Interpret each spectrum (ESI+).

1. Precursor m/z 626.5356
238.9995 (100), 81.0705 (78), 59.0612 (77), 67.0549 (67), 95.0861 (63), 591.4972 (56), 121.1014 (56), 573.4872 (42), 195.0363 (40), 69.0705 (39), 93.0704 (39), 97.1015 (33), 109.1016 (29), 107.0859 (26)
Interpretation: Likely formula C37H68O6 ([M+NH4]+, ion C37H72NO6+). Retention time: 8.9 min.
Peak formulas, by exact mass: m/z 67.0549 C5H7+; m/z 69.0705 C5H9+; m/z 81.0705 C6H9+; m/z 93.0704 C7H9+; m/z 95.0861 C7H11+; m/z 97.1015 C7H13+; m/z 107.0859 C8H11+; m/z 109.1016 C8H13+; m/z 121.1014 C9H13+

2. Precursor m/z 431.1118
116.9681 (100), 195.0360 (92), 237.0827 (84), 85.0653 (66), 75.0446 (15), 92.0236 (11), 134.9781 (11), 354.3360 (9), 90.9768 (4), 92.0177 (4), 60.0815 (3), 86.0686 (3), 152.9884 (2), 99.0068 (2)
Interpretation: Low-mass fragments fit 85.0653 C5H9O+, 75.0446 C3H7O2+. Formula: undetermined. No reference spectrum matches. Retention time: 9.3 min.

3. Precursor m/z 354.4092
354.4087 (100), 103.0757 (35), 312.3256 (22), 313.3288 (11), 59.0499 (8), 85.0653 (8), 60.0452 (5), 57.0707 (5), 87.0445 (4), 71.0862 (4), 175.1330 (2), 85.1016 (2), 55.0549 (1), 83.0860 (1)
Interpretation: Low-mass fragments fit 103.0757 C5H11O2+, 87.0445 C4H7O2+, 85.1016 C6H13+, 85.0653 C5H9O+, 71.0862 C5H11+. Formula: undetermined. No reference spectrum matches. Retention time: 9.1 min.

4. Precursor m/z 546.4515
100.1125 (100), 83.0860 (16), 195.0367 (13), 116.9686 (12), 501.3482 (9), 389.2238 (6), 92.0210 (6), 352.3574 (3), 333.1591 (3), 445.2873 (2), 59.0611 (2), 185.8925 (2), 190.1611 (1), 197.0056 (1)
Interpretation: Low-mass fragments fit 100.1125 C6H14N+, 83.0860 C6H11+. Candidate ion formulas, none certain: C34H60NO4+ (score 0.25, explains 35%). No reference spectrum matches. Retention time: 9.1 min.

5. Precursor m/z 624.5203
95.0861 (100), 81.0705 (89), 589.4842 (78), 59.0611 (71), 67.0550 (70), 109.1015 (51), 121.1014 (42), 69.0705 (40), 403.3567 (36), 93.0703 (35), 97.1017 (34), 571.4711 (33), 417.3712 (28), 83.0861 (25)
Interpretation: Likely formula C37H66O6 ([M+NH4]+, ion C37H70NO6+). Retention time: 8.9 min.
Structure candidates for C37H66O6 [M+NH4]+, most likely first: Membranacin, CCCCCCCCCCC(O)C1CCC(C2CCC(C(O)CCCCCCCCCCCCC3=CC(C)OC3=O)O2)O1, p=0.05; muricin I, CCCCCC=CCCC(O)C(O)CCCCC(O)C1CCC(CCCCCCCCCCCCC2=CC(C)OC2=O)O1, p=0.04; other, p=0.91
Peak formulas, by exact mass: m/z 67.0550 C5H7+; m/z 69.0705 C5H9+; m/z 81.0705 C6H9+; m/z 83.0861 C6H11+; m/z 93.0703 C7H9+; m/z 95.0861 C7H11+; m/z 97.1017 C7H13+; m/z 109.1015 C8H13+; m/z 121.1014 C9H13+; m/z 589.4842 C37H65O5+ (H2O + NH3 lost)

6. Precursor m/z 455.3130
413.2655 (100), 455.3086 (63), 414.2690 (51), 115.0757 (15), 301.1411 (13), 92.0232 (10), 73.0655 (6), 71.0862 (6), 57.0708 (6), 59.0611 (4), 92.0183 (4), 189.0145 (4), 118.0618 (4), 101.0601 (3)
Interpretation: Low-mass fragments fit 115.0757 C6H11O2+, 73.0655 C4H9O+, 71.0862 C5H11+. Formula: undetermined. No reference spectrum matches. Retention time: 9.3 min.

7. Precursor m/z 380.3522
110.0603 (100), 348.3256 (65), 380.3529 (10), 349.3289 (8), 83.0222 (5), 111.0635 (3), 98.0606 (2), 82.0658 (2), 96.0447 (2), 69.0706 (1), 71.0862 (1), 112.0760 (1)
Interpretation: Likely formula C24H45NO2 ([M+H]+, ion C24H46NO2+). Retention time: 8.9 min.
Peak formulas, by exact mass: m/z 110.0603 C6H8NO+; m/z 380.3529 precursor

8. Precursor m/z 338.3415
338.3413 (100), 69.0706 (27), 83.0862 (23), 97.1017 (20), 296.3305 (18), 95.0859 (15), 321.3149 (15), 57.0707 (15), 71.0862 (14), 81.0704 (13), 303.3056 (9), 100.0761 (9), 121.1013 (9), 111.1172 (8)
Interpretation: Likely formula C22H43NO ([M+H]+, ion C22H44NO+). Retention time: 9.0 min.
Peak formulas, by exact mass: m/z 57.0707 C4H9+; m/z 69.0706 C5H9+; m/z 71.0862 C5H11+; m/z 81.0704 C6H9+; m/z 83.0862 C6H11+; m/z 95.0859 C7H11+; m/z 97.1017 C7H13+; m/z 100.0761 C5H10NO+; m/z 111.1172 C8H15+; m/z 121.1013 C9H13+; m/z 303.3056 C22H39+ (H2O + NH3 lost); m/z 338.3413 precursor

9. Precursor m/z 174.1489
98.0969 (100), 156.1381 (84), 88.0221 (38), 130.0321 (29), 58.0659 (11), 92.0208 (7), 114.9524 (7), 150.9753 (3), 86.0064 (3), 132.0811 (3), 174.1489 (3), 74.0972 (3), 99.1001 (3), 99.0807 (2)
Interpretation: Composition C9H20NO2+; not identified further. Retention time: 9.0 min.
Structure candidates for C9H21NO3 [M+H-H2O]+, most likely first: Triisopropanolamine, CC(O)CN(CC(C)O)CC(C)O, p=0.30; other, p=0.70
Peak formulas, by exact mass: m/z 58.0659 C3H8N+; m/z 98.0969 C6H12N+ (C3H8O2 lost); m/z 156.1381 C9H18NO+ (H2O lost); m/z 174.1489 precursor

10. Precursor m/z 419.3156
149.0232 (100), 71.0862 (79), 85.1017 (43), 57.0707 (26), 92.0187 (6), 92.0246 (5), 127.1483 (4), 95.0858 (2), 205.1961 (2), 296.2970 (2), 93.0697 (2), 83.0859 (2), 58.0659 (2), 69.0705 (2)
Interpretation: Likely formula C26H42O4 ([M+H]+, ion C26H43O4+). Likely class: Benzene and substituted derivatives. Retention time: 9.0 min.
Structure candidates for C26H42O4 [M+H]+, most likely first: Diisononyl phthalate, CC(C)CCCCCCOC(=O)c1ccccc1C(=O)OCCCCCCC(C)C, p=0.30; Bis(3,5,5-trimethylhexyl) phthalate, CC(CCOC(=O)c1ccccc1C(=O)OCCC(C)CC(C)(C)C)CC(C)(C)C, p=0.05; bis(2,4-dimethylheptyl) benzene-1,2-dicarboxylate, CCCC(C)CC(C)COC(=O)c1ccccc1C(=O)OCC(C)CC(C)CCC, p=0.03; other, p=0.62
Peak formulas, by exact mass: m/z 57.0707 C4H9+; m/z 71.0862 C5H11+; m/z 85.1017 C6H13+; m/z 149.0232 C8H5O3+

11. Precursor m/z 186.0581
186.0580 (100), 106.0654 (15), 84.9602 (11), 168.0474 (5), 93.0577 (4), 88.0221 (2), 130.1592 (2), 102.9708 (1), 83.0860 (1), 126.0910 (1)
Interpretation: Tentative composition C8H12NO2S+. Retention time: 8.9 min.
Peak formulas, by exact mass: m/z 88.0221 C3H6NS+ (C5H6O2 lost); m/z 93.0577 C6H7N+•; m/z 106.0654 C7H8N+ (CH4O2S lost); m/z 168.0474 C8H10NOS+ (H2O lost); m/z 186.0580 precursor

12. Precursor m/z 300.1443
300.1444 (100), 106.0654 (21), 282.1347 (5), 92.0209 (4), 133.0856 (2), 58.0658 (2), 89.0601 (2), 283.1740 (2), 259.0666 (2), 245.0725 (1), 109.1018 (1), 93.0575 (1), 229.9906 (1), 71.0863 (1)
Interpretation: Tentative composition C14H22NO6+. This scan alone may not settle the call. Retention time: 9.3 min.
Peak formulas, by exact mass: m/z 58.0658 C3H8N+; m/z 71.0863 C5H11+; m/z 89.0601 C4H9O2+; m/z 106.0654 C7H8N+; m/z 109.1018 C8H13+; m/z 133.0856 C6H13O3+; m/z 282.1347 C14H20NO5+ (H2O lost); m/z 300.1444 precursor

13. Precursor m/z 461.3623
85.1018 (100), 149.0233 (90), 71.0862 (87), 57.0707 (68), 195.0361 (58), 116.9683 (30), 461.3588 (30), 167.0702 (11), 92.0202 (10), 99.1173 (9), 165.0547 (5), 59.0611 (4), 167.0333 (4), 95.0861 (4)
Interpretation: Tentatively CC(C)CCCCCCCCOC(=O)c1ccccc1C(=O)OCCCCCCCC(C)C or a related isomer (C29H48O4, [M+H]+). Retention time: 8.9 min.
Structure candidates for C29H48O4 [M+H]+, most likely first: CC(C)CCCCCCCCOC(=O)c1ccccc1C(=O)OCCCCCCCC(C)C, p=0.16; 1-O-decyl 2-O-undecyl benzene-1,2-dicarboxylate, CCCCCCCCCCCOC(=O)c1ccccc1C(=O)OCCCCCCCCCC, p=0.08; CC(C)CCCCCCCCCCOC(=O)c1ccccc1C(=O)OCCCCCC(C)C, p=0.05; 1-O-decyl 2-O-(9-methyldecyl) benzene-1,2-dicarboxylate, CCCCCCCCCCOC(=O)c1ccccc1C(=O)OCCCCCCCCC(C)C, p=0.04; 2-O-(8-methylnonyl) 1-O-undecyl benzene-1,2-dicarboxylate, CCCCCCCCCCCOC(=O)c1ccccc1C(=O)OCCCCCCCC(C)C, p=0.03; other, p=0.64
Peak formulas, by exact mass: m/z 57.0707 C4H9+; m/z 71.0862 C5H11+; m/z 85.1018 C6H13+; m/z 99.1173 C7H15+; m/z 149.0233 C8H5O3+; m/z 165.0547 C9H9O3+; m/z 167.0702 C9H11O3+; m/z 461.3588 precursor

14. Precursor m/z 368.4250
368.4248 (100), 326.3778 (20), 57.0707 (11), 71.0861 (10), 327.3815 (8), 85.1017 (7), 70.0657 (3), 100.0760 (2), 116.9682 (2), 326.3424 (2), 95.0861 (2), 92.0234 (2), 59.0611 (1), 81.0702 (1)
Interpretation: Composition C25H54N+; not identified further. Retention time: 8.9 min.

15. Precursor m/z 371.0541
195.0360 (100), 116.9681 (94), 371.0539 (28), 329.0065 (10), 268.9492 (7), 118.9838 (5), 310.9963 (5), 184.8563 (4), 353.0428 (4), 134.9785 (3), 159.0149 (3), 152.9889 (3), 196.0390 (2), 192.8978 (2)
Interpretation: Likely metal adduct ion. Retention time: 9.1 min.

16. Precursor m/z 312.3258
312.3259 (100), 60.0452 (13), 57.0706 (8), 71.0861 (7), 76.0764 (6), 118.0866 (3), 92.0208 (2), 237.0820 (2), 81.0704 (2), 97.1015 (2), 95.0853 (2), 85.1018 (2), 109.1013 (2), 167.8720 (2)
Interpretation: Likely formula C20H41NO ([M+H]+, ion C20H42NO+). Retention time: 9.2 min.
Structure candidates for C20H41NO [M+H]+, most likely first: N-octadecylacetamide, CCCCCCCCCCCCCCCCCCNC(C)=O, p=0.27; other, p=0.73
Peak formulas, by exact mass: m/z 57.0706 C4H9+; m/z 60.0452 C2H6NO+; m/z 71.0861 C5H11+; m/z 76.0764 C3H10NO+; m/z 81.0704 C6H9+; m/z 85.1018 C6H13+; m/z 95.0853 C7H11+; m/z 97.1015 C7H13+; m/z 109.1013 C8H13+; m/z 312.3259 precursor

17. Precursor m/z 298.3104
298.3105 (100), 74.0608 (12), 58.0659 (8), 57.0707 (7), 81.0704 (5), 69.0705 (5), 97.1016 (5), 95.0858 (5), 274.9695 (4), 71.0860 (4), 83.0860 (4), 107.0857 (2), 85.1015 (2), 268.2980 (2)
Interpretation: Likely formula C19H39NO ([M+H]+, ion C19H40NO+). Retention time: 9.0 min.
Peak formulas, by exact mass: m/z 57.0707 C4H9+; m/z 58.0659 C3H8N+; m/z 69.0705 C5H9+; m/z 71.0860 C5H11+; m/z 74.0608 C3H8NO+; m/z 81.0704 C6H9+; m/z 83.0860 C6H11+; m/z 85.1015 C6H13+; m/z 95.0858 C7H11+; m/z 97.1016 C7H13+; m/z 107.0857 C8H11+; m/z 298.3105 precursor

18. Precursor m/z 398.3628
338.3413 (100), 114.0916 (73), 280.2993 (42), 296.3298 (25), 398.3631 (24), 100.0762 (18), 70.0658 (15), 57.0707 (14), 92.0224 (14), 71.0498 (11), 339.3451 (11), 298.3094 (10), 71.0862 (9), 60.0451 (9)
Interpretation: Likely formula C24H47NO3 ([M+H]+, ion C24H48NO3+). Retention time: 9.2 min.

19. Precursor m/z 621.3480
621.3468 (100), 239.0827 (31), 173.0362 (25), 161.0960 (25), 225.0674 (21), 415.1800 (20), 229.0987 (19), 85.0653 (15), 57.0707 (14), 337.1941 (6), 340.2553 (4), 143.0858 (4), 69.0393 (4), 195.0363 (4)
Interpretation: Low-mass fragments fit 143.0858 C11H11+, 85.0653 C5H9O+. Formula: undetermined. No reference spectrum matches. Retention time: 9.0 min.

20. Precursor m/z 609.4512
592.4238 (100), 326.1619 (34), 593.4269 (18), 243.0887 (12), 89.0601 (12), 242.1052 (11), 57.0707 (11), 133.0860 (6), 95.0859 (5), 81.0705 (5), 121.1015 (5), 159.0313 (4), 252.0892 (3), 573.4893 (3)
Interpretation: Low-mass fragments fit 133.0860 C6H13O3+, 95.0859 C7H11+, 89.0601 C4H9O2+. Formula: undetermined. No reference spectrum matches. Retention time: 9.1 min.

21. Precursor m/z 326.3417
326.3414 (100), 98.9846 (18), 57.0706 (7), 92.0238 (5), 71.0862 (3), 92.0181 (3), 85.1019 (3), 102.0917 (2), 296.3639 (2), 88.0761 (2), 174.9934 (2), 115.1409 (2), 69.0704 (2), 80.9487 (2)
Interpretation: Tentative composition C21H44NO+. This scan alone may not settle the call. Retention time: 9.1 min.

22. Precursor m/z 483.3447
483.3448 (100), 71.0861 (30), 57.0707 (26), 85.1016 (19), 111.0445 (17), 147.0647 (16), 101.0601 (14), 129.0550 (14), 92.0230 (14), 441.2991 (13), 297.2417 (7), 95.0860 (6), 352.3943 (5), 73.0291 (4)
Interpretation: Likely formula C29H48O4 ([M+Na]+, ion C29H48NaO4+). Likely class: Benzene and substituted derivatives. This ion alone may not settle the call. Retention time: 9.1 min.
Peak formulas, by exact mass: m/z 57.0707 C4H9+; m/z 71.0861 C5H11+; m/z 73.0291 C3H5O2+; m/z 85.1016 C6H13+; m/z 95.0860 C7H11+; m/z 101.0601 C5H9O2+; m/z 111.0445 C6H7O2+; m/z 129.0550 C6H9O3+; m/z 147.0647 C6H11O4+; m/z 297.2417 C16H34NaO3+; m/z 441.2991 C26H42NaO4+ (C3H6 lost); m/z 483.3448 precursor

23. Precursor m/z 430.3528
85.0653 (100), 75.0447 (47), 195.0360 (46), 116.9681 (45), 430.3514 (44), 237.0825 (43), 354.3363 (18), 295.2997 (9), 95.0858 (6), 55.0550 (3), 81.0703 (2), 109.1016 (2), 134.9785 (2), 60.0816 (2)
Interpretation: Low-mass fragments fit 95.0858 C7H11+, 85.0653 C5H9O+, 75.0447 C3H7O2+. Formula: undetermined. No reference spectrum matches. Retention time: 9.1 min.

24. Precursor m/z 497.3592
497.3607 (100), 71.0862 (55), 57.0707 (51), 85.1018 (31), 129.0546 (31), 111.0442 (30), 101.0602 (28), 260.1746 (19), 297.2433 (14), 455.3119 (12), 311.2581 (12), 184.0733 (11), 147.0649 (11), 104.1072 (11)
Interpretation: Tentative composition C30H50NaO4+. This ion alone may not settle the call. Retention time: 9.2 min.
Peak formulas, by exact mass: m/z 57.0707 C4H9+; m/z 71.0862 C5H11+; m/z 85.1018 C6H13+; m/z 101.0602 C5H9O2+; m/z 111.0442 C6H7O2+; m/z 129.0546 C6H9O3+; m/z 147.0649 C6H11O4+; m/z 184.0733 C9H12O4+•; m/z 297.2433 C18H33O3+; m/z 497.3607 precursor

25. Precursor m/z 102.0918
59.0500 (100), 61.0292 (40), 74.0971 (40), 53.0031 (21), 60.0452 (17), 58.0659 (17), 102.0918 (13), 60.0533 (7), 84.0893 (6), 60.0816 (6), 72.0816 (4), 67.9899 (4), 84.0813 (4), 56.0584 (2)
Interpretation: Tentative composition C5H12NO+. Retention time: 9.0 min.
Peak formulas, by exact mass: m/z 58.0659 C3H8N+ (C2H4O lost); m/z 59.0500 C3H7O+ (C2H5N lost); m/z 60.0452 C2H6NO+ (C3H6 lost); m/z 60.0816 C3H10N+ (C2H2O lost); m/z 72.0816 C4H10N+ (CH2O lost); m/z 74.0971 C4H12N+ (CO lost); m/z 102.0918 precursor

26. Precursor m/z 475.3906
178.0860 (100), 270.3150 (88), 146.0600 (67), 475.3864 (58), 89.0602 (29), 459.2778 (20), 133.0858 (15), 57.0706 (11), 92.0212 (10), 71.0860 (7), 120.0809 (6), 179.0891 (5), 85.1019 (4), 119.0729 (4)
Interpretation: Low-mass fragments fit 120.0809 C8H10N+, 89.0602 C4H9O2+, 71.0860 C5H11+. Commonly read as 89.0602 (polyethylene glycol unit), though other structures fit. Formula: undetermined. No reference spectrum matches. Retention time: 9.2 min.

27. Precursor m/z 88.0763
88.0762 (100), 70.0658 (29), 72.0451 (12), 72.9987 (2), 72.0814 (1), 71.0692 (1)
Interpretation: Likely formula C4H9NO ([M+H]+, ion C4H10NO+). Retention time: 8.9 min.
Peak formulas, by exact mass: m/z 70.0658 C4H8N+ (H2O lost); m/z 72.0451 C3H6NO+ (CH4 lost); m/z 88.0762 precursor

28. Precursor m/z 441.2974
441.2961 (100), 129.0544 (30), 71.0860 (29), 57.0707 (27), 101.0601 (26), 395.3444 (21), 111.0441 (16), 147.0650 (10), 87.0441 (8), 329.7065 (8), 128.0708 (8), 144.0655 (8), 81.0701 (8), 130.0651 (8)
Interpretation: Low-mass fragments fit 144.0655 C6H10NO3+, 130.0651 C9H8N+, 128.0708 C6H10NO2+, 111.0441 C6H7O2+, 101.0601 C5H9O2+, 87.0441 C4H7O2+, 81.0701 C6H9+, 71.0860 C5H11+. Commonly read as 130.0651 (indole methylene), though other structures fit. Formula: undetermined. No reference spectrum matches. Retention time: 9.2 min.

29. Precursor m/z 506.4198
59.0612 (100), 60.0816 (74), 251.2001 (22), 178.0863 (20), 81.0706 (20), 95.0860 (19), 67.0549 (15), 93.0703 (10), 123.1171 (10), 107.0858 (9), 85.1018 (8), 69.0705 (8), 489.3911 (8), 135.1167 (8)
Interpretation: Tentative composition C31H56NO4+. This spectrum alone may not be enough to confirm it. Retention time: 8.9 min.
Peak formulas, by exact mass: m/z 67.0549 C5H7+; m/z 69.0705 C5H9+; m/z 81.0706 C6H9+; m/z 85.1018 C6H13+; m/z 93.0703 C7H9+; m/z 95.0860 C7H11+; m/z 107.0858 C8H11+; m/z 123.1171 C9H15+; m/z 135.1167 C10H15+; m/z 178.0863 C10H12NO2+

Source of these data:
Sample origin: Homo sapiens
MS platform: Q-Exactive MS
Study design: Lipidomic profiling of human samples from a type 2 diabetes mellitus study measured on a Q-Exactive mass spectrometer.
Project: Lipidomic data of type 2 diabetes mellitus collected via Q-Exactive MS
Keywords: metabolomics
Accession: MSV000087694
